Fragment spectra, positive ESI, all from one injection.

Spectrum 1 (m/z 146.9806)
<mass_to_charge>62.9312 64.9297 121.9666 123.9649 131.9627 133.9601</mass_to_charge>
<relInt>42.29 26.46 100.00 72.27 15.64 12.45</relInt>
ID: Reads as inorganic or metal-containing ion. Eluted at 788 s.

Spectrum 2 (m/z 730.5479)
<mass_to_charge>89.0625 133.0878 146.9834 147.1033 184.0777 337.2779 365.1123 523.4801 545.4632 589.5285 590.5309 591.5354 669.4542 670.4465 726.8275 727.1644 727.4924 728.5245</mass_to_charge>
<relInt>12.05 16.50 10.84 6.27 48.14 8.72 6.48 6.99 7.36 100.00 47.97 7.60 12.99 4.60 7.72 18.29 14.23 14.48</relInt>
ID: Tentative composition C40H76NO10+. The call may need more than this one scan. Eluted at 627 s.

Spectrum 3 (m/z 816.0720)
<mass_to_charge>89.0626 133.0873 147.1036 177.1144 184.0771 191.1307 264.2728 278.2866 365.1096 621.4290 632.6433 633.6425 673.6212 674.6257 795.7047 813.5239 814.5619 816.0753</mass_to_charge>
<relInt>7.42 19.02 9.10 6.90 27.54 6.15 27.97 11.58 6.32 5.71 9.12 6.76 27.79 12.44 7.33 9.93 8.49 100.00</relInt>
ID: Low-mass fragments fit 133.0873 C6H13O3+. No formula scored well. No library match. Eluted at 620 s.

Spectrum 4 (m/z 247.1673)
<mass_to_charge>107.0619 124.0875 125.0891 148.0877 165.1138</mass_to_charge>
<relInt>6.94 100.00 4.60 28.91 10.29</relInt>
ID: Tentative composition C12H19N6+. Eluted at 790 s.
Peak formulas, by exact mass: 124.0875 = C6H10N3+; 148.0877 = C8H10N3+ loss of C4H9N3; 165.1138 = C8H13N4+ loss of C4H6N2

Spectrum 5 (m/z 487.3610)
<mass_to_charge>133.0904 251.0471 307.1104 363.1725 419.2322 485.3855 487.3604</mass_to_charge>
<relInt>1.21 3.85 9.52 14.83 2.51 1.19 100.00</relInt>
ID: Tentative composition C25H52NaO7+. This ion alone may not settle the call. Eluted at 496 s.

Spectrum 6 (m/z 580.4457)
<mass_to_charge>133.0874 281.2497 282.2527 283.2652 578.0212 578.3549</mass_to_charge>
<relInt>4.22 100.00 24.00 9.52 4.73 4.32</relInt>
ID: Likely formula C30H58O9 ([M+NH4]+, ion C30H62NO9+). Eluted at 504 s.
Peak formulas, by exact mass: 133.0874 = C6H13O3+; 281.2497 = C18H33O2+; 283.2652 = C18H35O2+
Candidates for C30H58O9 [M+NH4]+, with the chance of each: CCCCCCC=CCCCCCCCC(=O)OCCOCCOCCOCCOCCOCCOCCO (in silico) (0.20); other (0.80)

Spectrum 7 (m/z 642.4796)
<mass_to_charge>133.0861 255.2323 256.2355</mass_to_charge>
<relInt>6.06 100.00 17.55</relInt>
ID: Likely CCCCCCCCCCCCCC(=O)OCCOCCOCCOCCOCCOCCOCCOCCOCCO or a close isomer (C32H64O11, [M+NH4]+). Class: Fatty Acyls. Eluted at 491 s.
Peak formulas, by exact mass: 133.0861 = C6H13O3+; 255.2323 = C16H31O2+
Candidates for C32H64O11 [M+NH4]+, with the chance of each: CCCCCCCCCCCCCC(=O)OCCOCCOCCOCCOCCOCCOCCOCCOCCO (0.73); other (0.27)

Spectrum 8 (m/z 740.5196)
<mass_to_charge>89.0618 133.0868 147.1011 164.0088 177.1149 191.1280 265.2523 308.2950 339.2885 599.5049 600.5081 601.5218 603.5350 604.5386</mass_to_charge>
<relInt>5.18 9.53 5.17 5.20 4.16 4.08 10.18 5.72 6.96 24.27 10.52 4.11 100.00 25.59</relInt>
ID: Tentative composition C41H75NO8P+. Class: Glycerophospholipids. This scan alone may not settle the call. Eluted at 792 s.
Peak formulas, by exact mass: 191.1280 = C9H19O4+; 265.2523 = C18H33O+; 308.2950 = C20H38NO+; 599.5049 = C39H67O4+; 601.5218 = C39H69O4+; 603.5350 = C39H71O4+

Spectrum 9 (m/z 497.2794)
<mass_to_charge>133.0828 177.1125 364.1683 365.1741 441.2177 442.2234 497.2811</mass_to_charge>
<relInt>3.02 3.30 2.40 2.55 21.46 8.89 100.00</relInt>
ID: [M+Na]+ of C28H43O4P; best candidate, uncertain: bis(2,4-ditert-butylphenyl) hydrogen phosphate, CC(C)(C)c1ccc(OP(=O)(O)Oc2ccc(C(C)(C)C)cc2C(C)(C)C)c(C(C)(C)C)c1. Class: Organic phosphoric acids and derivatives. This ion alone may not settle the call. Eluted at 498 s.
Peak formulas, by exact mass: 441.2177 = C24H35NaO4P+ loss of C4H8; 497.2811 = precursor

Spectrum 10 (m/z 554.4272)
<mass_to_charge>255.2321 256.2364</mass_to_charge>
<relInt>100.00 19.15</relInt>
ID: Likely CCCCCCCCCCCCCC(=O)OCCOCCOCCOCCOCCOCCOCCO or a close isomer (C28H56O9, [M+NH4]+). Class: Fatty Acyls. Eluted at 494 s.
Peak formulas, by exact mass: 255.2321 = C16H31O2+
Candidates for C28H56O9 [M+NH4]+, with the chance of each: CCCCCCCCCCCCCC(=O)OCCOCCOCCOCCOCCOCCOCCO (0.74); other (0.26)

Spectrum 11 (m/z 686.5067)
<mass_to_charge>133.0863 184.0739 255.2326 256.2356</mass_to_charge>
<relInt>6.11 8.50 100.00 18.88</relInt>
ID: [M+NH4]+ of C34H68O12; a weak lead is CCCCCCCCCCCCCC(=O)OCCOCCOCCOCCOCCOCCOCCOCCOCCOCCO or something close to it. Class: Fatty Acyls. Eluted at 491 s.
Peak formulas, by exact mass: 133.0863 = C6H13O3+; 255.2326 = C16H31O2+
Candidates for C34H68O12 [M+NH4]+, with the chance of each: CCCCCCCCCCCCCC(=O)OCCOCCOCCOCCOCCOCCOCCOCCOCCOCCO (0.62); other (0.38)

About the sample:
Source given for the study: food metagenome
Acquired on: maXis
Material: food
Extract: ethanol-water
Method: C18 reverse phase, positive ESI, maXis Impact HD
Study: GFOP - Food - Plate1-26;28
